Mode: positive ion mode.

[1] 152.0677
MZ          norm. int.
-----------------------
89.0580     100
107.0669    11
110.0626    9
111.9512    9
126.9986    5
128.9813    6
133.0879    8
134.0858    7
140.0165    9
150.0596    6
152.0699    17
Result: Tentative composition C6H11NNaO2+. Another ion of the same compound would help confirm this. Retention time: 36 s.

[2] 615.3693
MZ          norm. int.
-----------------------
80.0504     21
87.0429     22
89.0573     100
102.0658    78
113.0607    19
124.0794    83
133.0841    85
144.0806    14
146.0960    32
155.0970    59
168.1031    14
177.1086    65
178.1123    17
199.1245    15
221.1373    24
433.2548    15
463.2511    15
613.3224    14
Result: By mass alone: 146.0960 C10H12N+, 144.0806 C10H10N+, 87.0429 C4H7O2+. Retention time: 286 s.

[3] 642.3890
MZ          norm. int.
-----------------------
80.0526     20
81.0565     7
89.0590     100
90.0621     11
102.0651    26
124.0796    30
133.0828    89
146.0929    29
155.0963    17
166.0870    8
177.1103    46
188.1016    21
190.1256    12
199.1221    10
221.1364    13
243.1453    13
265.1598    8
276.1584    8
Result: By mass alone: 166.0870 C9H12NO2+, 102.0651 C3H8N3O+, 89.0590 C4H9O2+. Retention time: 284 s.

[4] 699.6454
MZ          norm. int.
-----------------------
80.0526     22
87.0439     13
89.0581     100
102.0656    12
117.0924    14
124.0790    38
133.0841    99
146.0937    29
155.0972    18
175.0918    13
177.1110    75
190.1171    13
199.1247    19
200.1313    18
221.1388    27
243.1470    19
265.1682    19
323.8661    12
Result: By mass alone: 102.0656 C3H8N3O+, 87.0439 C4H7O2+. Retention time: 284 s.

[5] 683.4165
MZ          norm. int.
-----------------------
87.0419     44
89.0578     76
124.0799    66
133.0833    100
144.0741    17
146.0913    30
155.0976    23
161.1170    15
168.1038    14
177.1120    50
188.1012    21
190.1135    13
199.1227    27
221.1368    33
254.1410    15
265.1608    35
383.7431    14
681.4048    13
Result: By mass alone: 146.0913 C5H12N3O2+. Retention time: 286 s.

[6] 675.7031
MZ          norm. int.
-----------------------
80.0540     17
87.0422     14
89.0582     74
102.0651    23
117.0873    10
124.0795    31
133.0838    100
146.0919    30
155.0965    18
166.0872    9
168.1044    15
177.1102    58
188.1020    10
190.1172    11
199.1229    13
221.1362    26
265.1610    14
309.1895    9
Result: By mass alone: 146.0919 C5H12N3O2+, 102.0651 C3H8N3O+. Retention time: 276 s.

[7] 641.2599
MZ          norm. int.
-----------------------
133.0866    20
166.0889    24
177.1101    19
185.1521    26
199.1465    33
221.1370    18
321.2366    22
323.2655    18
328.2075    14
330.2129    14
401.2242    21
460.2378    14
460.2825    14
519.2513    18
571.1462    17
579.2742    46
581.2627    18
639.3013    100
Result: No confident match or formula. Retention time: 322 s.

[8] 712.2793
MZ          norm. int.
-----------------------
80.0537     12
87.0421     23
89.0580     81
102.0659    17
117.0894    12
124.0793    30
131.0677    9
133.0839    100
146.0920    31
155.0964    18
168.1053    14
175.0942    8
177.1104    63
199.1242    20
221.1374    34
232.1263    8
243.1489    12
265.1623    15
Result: Tentative composition C38H42N5O7S+. Confidence 0.61. Retention time: 274 s.
Annotated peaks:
- m/z 265.1623 C16H25OS+
- m/z 243.1489 C15H19N2O+
- m/z 146.0920 C5H12N3O2+
- m/z 102.0659 C3H8N3O+

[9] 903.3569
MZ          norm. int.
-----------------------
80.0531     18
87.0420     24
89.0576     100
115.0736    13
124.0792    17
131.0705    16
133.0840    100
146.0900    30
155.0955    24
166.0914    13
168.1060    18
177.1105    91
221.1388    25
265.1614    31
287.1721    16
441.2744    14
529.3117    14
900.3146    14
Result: By mass alone: 131.0705 C6H11O3+. Retention time: 275 s.

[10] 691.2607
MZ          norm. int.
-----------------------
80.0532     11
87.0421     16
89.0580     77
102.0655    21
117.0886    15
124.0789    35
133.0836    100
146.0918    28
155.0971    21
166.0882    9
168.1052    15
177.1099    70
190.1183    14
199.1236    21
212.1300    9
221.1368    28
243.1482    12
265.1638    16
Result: By mass alone: 146.0918 C5H12N3O2+, 102.0655 C3H8N3O+. Retention time: 273 s.

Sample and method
Organism: Homo sapiens
Acquired on: maXis impact HD
Method: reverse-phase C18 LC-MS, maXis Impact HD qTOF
Extract: 90% ethanol-water
Material: stool (fecal swab)
Data set: American Gut Phase 1 - Metabolomics
Tags: human, stool, fecal, metabolome
Repository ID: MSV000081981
